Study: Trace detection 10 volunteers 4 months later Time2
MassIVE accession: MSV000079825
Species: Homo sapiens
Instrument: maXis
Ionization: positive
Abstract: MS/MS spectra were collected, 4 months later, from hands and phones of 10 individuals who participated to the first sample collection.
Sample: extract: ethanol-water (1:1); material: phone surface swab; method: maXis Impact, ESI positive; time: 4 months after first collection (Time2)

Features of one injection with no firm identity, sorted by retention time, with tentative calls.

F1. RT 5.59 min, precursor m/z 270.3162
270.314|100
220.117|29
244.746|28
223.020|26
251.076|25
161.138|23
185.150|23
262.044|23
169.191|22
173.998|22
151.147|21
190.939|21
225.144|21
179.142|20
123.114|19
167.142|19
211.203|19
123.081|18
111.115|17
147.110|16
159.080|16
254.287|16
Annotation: Best ion formula, uncertain: C18H40N+. Some main peaks are unassigned, so the spectrum may be mixed.

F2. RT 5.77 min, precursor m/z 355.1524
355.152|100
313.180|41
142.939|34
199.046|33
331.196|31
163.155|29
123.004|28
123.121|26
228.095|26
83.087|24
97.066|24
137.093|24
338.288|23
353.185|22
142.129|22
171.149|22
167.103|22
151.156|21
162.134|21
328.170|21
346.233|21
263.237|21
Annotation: Best ion formula, uncertain: C21H23O5+. The call may need more than this one scan. Some main peaks are unassigned, so the spectrum may be mixed.

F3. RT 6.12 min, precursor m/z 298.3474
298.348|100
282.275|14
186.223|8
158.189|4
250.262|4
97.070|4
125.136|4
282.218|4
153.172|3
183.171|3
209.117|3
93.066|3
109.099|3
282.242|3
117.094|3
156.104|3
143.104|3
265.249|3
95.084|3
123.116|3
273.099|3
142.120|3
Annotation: Best ion formula, uncertain: C20H44N+.

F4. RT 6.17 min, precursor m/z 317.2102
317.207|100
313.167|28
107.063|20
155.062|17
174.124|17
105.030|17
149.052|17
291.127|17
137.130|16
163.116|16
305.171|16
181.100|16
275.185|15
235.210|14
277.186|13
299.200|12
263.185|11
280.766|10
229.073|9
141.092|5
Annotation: Best ion formula, uncertain: C18H30NaO3+. Another ion of the same compound would help confirm this. Some main peaks are unassigned, so the spectrum may be mixed.

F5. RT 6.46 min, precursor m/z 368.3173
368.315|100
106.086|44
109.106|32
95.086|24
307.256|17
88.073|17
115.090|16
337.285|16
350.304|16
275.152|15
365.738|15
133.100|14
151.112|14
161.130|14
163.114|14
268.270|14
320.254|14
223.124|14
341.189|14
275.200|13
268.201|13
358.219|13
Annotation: Tentatively the lipid FA 18:2 amide of diethanolamine (C22H41NO3, [M+H]+).
